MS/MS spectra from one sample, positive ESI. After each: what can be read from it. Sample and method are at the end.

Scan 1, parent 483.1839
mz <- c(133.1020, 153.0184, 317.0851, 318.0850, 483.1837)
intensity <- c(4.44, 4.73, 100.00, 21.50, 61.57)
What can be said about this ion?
Ion C21H32NaO11+, likely [M+Na]+ of C21H32O11; structure open. Another ion of the same compound would help confirm this. Estimated probability 0.75. Observed at 260 s.
Peak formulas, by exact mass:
- 133.1020: C10H13+
- 153.0184: C7H5O4+
- 317.0851: C11H18NaO9+
- 483.1837: precursor

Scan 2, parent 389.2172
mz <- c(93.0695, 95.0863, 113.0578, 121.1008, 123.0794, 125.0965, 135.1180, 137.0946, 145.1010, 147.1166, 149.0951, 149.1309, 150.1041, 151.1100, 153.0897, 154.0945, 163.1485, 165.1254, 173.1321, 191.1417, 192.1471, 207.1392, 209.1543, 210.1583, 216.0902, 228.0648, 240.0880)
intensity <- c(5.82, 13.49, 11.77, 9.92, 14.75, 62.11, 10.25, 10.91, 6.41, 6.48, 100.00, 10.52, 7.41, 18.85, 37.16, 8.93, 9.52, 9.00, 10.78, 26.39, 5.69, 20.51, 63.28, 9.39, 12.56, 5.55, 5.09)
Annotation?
Ion C19H33O8+, likely [M+H]+ of C19H32O8; structure open. Likely class: Fatty Acyls. A better scan would help confirm this. Estimated probability 0.91. Observed at 194 s.
Peak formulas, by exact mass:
- 93.0695: C7H9+
- 95.0863: C7H11+
- 121.1008: C9H13+
- 125.0965: C8H13O+
- 145.1010: C11H13+
- 147.1166: C11H15+
- 149.0951: C10H13O+
- 163.1485: C12H19+
- 173.1321: C13H17+
- 209.1543: C13H21O2+

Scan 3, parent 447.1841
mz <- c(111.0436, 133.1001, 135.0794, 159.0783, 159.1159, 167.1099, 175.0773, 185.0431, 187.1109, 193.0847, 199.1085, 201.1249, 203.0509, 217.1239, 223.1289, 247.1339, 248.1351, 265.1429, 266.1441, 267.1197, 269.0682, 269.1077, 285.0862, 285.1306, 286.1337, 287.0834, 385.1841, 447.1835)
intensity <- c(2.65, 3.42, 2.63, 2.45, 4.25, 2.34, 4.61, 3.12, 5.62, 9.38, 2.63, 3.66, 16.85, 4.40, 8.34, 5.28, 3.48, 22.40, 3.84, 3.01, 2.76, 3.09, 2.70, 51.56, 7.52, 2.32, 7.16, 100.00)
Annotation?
Ion C18H32NaO11+, likely [M+Na]+ of C18H32O11; structure open. A better scan would help confirm this. Estimated probability 0.91. Observed at 206 s.
Peak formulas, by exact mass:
- 111.0436: C6H7O2+
- 159.0783: C9H12NaO+
- 159.1159: C12H15+
- 187.1109: C13H15O+
- 201.1249: C12H18NaO+
- 247.1339: C15H19O3+
- 265.1429: C15H21O4+
- 267.1197: C12H20NaO5+
- 285.1306: C12H22NaO6+
- 385.1841: C17H30NaO8+ loss of CH2O3
- 447.1835: precursor

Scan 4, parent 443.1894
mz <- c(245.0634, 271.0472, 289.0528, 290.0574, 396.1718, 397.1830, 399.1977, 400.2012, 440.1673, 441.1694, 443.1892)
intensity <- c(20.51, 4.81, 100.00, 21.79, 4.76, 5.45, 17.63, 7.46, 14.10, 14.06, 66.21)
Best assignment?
Ion formula probably C19H32NaO10+. Estimated probability 0.80. Observed at 223 s.
Peak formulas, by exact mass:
- 245.0634: C8H14NaO7+
- 289.0528: C9H14NaO9+
- 397.1830: C18H30NaO8+ loss of CH2O2
- 399.1977: C18H32NaO8+ loss of CO2
- 443.1892: precursor

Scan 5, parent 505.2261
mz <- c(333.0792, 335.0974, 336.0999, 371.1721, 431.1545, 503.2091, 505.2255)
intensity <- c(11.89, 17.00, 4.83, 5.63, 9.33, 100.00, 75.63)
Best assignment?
Ion C21H38NaO12+, likely [M+Na]+ of C21H38O12; structure open. Observed at 178 s.

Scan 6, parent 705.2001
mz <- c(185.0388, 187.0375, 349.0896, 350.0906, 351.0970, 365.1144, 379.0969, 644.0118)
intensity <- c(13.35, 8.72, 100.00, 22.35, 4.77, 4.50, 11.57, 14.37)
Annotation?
Ion formula probably C31H38NaO17+. Estimated probability 0.60. Observed at 123 s.
Peak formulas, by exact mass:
- 187.0375: C9H8NaO3+
- 349.0896: C15H18NaO8+
- 379.0969: C25H15O4+

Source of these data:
Source given for the study: food metagenome
Mass spectrometer: maXis
Food category: food_source_NOS
Setting: solid material, frozen
Extract: ethanol-water (19:1)
Material: food
Method: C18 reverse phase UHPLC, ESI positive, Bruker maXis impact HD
Title: GFOP - Food - Beverage - Data set 1
